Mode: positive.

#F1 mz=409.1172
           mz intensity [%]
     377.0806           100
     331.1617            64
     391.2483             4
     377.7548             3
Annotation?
Likely metal adduct ion. A better scan would help confirm this. Confidence 0.79. RT 263 s.

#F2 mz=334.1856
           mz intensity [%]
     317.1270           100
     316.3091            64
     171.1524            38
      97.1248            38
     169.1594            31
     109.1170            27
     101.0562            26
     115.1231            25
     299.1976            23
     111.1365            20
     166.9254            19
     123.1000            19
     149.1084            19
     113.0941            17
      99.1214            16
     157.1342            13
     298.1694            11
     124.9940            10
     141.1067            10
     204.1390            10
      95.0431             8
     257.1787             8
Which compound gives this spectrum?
Ion formula C15H28NO7+; adduct and structure open. A better scan would help confirm this. Some main peaks are unassigned, so the spectrum may be mixed. RT 268 s.

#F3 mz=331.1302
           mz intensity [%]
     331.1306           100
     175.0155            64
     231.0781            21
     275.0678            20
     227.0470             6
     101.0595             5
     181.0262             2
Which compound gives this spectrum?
Tentative composition C15H24O6P+. Confidence 0.50. RT 261 s.
Peaks:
  331.1306 C15H24O6P+ precursor
  275.0678 C11H16O6P+ (C4H8 lost)
  231.0781 C10H16O4P+ (C5H8O2 lost)
  227.0470 C10H12O4P+ (C5H12O2 lost)
  175.0155 C6H8O4P+ (C9H16O2 lost)
  101.0595 C5H9O2+
Chance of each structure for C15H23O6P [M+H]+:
  CCCCOP(=O)(OCC1(CO)COC1)Oc1ccccc1 (in silico): 0.15
  not listed: 0.85

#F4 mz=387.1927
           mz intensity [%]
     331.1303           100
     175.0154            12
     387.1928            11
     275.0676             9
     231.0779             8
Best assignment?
Formula candidates: C19H32O6P+, score 0.43. Losses from the precursor: C4H8 to 331.1303. RT 262 s.

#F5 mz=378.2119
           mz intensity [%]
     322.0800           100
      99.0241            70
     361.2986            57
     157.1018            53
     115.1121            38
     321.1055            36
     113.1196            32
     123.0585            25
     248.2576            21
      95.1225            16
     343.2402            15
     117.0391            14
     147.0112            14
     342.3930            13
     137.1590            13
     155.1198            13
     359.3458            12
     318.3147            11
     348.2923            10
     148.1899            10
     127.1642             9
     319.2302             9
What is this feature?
Fragments with one fitting formula: 115.1121 C7H15O+. RT 260 s.

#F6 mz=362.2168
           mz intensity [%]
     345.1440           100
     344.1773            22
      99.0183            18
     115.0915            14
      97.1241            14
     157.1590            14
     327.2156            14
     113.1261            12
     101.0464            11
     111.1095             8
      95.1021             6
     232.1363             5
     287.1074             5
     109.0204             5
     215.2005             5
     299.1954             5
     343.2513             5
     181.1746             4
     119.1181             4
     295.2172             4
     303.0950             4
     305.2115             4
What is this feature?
Ion formula C17H32NO7+; adduct and structure open. A better scan would help confirm this. Some main peaks are unassigned, so the spectrum may be mixed. RT 252 s.

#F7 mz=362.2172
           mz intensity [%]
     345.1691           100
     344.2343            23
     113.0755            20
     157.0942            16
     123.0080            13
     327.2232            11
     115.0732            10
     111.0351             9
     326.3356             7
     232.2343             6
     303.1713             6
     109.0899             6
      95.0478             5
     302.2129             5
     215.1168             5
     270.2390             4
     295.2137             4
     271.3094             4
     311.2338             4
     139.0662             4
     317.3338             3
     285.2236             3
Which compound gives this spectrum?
Ion formula C17H32NO7+; adduct and structure open. A better scan would help confirm this. Some main peaks are unassigned, so the spectrum may be mixed. RT 260 s.

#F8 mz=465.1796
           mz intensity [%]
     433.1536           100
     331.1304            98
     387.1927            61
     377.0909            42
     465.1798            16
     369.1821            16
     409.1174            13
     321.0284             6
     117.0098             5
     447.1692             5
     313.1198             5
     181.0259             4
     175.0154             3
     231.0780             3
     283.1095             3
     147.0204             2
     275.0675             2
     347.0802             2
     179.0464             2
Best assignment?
Formula candidates: C20H35O8P2+, score 0.60. The first would be C20H34O8P2 as [M+H]+. Assuming C20H35O8P2+: peaks explained: 447.1692 C20H33O7P2+, 433.1536 C19H31O7P2+, 409.1174 C16H27O8P2+, 377.0909 C15H23O7P2+, 369.1821 C19H30O5P+, 321.0284 C11H15O7P2+, 313.1198 C15H22O5P+, 181.0259 C5H10O5P+. Losses from the precursor: CH4O to 433.1536, C4H8 to 409.1174. RT 270 s.

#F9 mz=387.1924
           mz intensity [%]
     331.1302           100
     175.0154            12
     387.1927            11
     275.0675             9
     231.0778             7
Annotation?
Formula candidates: C19H32O6P+, score 0.56; C24H28NaO3+, score 0.09. The first would be C19H31O6P as [M+H]+. Assuming C19H32O6P+: fragment formulas: 331.1302 C15H24O6P+, 275.0675 C11H16O6P+, 231.0778 C10H16O4P+, 175.0154 C6H8O4P+. Losses from the precursor: C4H8 to 331.1302. RT 253 s.

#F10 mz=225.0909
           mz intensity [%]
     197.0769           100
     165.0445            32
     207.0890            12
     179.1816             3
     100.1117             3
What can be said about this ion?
Ion formula C15H13O2+; adduct and structure open. A better scan would help confirm this. Some main peaks are unassigned, so the spectrum may be mixed. RT 265 s.

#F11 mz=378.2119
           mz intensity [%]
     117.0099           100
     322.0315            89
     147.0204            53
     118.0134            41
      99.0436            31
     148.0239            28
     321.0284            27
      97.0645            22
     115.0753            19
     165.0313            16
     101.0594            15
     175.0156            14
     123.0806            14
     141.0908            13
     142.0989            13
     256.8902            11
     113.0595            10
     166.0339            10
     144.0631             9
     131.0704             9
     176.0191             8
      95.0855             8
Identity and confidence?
Fragments with one fitting formula: 141.0908 C8H13O2+, 131.0704 C6H11O3+, 123.0806 C8H11O+, 115.0753 C6H11O2+, 113.0595 C6H9O2+, 101.0594 C5H9O2+, 97.0645 C6H9O+, 95.0855 C7H11+. RT 260 s.

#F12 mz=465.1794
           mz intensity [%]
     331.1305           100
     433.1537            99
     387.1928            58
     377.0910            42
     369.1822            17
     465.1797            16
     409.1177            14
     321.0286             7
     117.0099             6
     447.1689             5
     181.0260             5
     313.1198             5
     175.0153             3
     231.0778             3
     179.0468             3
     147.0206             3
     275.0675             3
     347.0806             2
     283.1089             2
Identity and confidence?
Formula candidates: C20H35O8P2+, score 0.62. The first would be C20H34O8P2 as [M+H]+. Assuming C20H35O8P2+: assigned ions: 447.1689 C20H33O7P2+, 433.1537 C19H31O7P2+, 409.1177 C16H27O8P2+, 377.0910 C15H23O7P2+, 369.1822 C19H30O5P+, 321.0286 C11H15O7P2+, 313.1198 C15H22O5P+, 181.0260 C5H10O5P+. Losses from the precursor: CH4O to 433.1537, C4H8 to 409.1177. RT 250 s.

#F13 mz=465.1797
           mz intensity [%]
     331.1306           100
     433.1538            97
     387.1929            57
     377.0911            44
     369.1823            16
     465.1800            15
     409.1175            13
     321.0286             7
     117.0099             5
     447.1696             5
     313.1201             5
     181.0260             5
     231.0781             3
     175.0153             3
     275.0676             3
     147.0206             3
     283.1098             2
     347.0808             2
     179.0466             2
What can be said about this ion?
Formula candidates: C20H35O8P2+, score 0.51. The first would be C20H34O8P2 as [M+H]+. Assuming C20H35O8P2+: main product ions: 447.1696 C20H33O7P2+, 433.1538 C19H31O7P2+, 409.1175 C16H27O8P2+, 377.0911 C15H23O7P2+, 369.1823 C19H30O5P+, 321.0286 C11H15O7P2+, 313.1201 C15H22O5P+, 181.0260 C5H10O5P+. Losses from the precursor: CH4O to 433.1538, C4H8 to 409.1175. RT 259 s.

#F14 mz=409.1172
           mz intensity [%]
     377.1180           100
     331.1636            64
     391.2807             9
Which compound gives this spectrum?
Likely metal adduct ion. A better scan would help confirm this. Confidence 0.79. RT 254 s.

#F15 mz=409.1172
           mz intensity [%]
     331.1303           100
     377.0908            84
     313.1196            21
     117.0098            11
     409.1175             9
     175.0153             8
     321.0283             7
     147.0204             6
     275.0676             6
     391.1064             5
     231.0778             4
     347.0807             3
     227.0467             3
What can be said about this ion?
Likely metal adduct ion. Confidence 0.80. RT 263 s.

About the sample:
MS platform: LTQ Velos ETD
Study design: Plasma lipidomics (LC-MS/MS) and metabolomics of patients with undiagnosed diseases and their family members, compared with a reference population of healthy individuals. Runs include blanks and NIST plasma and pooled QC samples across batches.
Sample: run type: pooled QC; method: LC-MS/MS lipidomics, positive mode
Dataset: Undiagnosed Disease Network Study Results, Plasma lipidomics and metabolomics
